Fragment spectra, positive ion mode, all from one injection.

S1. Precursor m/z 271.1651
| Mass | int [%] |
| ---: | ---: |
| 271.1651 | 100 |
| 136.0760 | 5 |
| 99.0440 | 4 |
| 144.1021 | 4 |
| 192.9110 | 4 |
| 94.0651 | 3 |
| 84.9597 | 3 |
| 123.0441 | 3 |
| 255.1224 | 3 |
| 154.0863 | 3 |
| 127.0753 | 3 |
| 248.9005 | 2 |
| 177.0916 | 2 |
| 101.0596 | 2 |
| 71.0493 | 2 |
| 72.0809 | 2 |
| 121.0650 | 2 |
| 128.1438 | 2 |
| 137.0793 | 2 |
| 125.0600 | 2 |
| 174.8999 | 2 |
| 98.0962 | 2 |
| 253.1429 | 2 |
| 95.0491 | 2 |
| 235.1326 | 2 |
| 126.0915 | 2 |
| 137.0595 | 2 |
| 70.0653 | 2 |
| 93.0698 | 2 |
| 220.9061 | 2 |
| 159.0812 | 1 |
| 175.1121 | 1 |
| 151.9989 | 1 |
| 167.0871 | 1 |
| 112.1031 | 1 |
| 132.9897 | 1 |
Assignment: Best ion formula, uncertain: C13H23N2O4+. A better scan would help confirm this. Estimated probability 0.70. RT 2.0 min.
Annotated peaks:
- m/z 70.0653 C4H8N+
- m/z 71.0493 C4H7O+
- m/z 72.0809 C4H10N+
- m/z 93.0698 C7H9+
- m/z 94.0651 C6H8N+
- m/z 95.0491 C6H7O+
- m/z 98.0962 C6H12N+
- m/z 99.0440 C5H7O2+
- m/z 101.0596 C5H9O2+
- m/z 121.0650 C8H9O+
- m/z 123.0441 C7H7O2+
- m/z 125.0600 C7H9O2+
- m/z 126.0915 C7H12NO+
- m/z 127.0753 C7H11O2+
- m/z 128.1438 C8H18N+
- m/z 136.0760 C8H10NO+
- m/z 137.0595 C8H9O2+
- m/z 144.1021 C7H14NO2+
- m/z 154.0863 C8H12NO2+
- m/z 159.0812 C11H11O+
- m/z 175.1121 C12H15O+ (loss of CH8N2O3)
- m/z 177.0916 C11H13O2+ (loss of C2H10N2O2)
- m/z 271.1651 C13H23N2O4+ precursor

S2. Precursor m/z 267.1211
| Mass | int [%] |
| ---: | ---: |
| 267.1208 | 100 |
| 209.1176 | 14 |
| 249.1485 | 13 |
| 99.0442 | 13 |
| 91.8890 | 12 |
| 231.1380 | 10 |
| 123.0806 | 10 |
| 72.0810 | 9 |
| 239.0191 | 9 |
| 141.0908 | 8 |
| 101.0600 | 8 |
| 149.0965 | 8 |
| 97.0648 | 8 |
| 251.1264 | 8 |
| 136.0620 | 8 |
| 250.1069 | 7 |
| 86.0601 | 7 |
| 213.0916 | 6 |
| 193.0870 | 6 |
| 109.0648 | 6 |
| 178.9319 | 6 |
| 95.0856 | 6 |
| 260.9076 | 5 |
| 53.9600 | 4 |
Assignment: Best ion formula, uncertain: C12H20NaO5+. A better scan would help confirm this. RT 2.1 min.

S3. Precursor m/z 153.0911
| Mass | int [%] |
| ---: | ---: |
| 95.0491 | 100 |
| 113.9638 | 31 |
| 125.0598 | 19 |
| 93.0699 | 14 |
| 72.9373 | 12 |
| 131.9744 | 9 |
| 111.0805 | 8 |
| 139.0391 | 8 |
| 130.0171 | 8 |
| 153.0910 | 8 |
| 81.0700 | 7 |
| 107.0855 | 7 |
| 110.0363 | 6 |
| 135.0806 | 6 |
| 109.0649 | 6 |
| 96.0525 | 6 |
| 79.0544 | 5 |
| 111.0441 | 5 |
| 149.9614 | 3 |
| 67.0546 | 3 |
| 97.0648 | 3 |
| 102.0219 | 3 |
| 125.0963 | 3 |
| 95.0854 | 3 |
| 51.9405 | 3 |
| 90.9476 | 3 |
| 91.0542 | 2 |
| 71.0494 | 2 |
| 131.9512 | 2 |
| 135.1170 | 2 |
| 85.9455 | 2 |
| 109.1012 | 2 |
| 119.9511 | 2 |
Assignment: Ion C9H13O2+, likely [M+H]+ of C9H12O2; structure open. Estimated probability 0.81. RT 2.1 min.
Annotated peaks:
- m/z 79.0544 C6H7+ (loss of C3H6O2)
- m/z 81.0700 C6H9+ (loss of C3H4O2)
- m/z 93.0699 C7H9+ (loss of C2H4O2)
- m/z 95.0491 C6H7O+ (loss of C3H6O)
- m/z 107.0855 C8H11+ (loss of CH2O2)
- m/z 109.0649 C7H9O+ (loss of C2H4O)
- m/z 111.0441 C6H7O2+ (loss of C3H6)
- m/z 111.0805 C7H11O+ (loss of C2H2O)
- m/z 125.0598 C7H9O2+ (loss of C2H4)
- m/z 135.0806 C9H11O+ (loss of H2O)
- m/z 153.0910 C9H13O2+ precursor
